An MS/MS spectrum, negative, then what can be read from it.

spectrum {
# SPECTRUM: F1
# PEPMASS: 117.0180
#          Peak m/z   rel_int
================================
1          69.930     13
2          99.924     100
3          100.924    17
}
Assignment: Reads as inorganic or metal-containing ion. Estimated probability 0.80. The spectrum may be mixed. Eluted at 417 s. Energy setting: 21.5.

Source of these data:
Sample origin: Solanum lycopersicum
MS platform: Thermo Q Exactive Plus Orbitrap
Preparation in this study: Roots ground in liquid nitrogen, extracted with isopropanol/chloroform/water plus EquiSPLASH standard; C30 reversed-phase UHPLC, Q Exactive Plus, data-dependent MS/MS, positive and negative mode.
Strain: Moneymaker
Method: C30 reversed phase, negative mode
Treatment: control (no waterlogging)
Extract: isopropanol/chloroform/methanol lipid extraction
Material: roots
Data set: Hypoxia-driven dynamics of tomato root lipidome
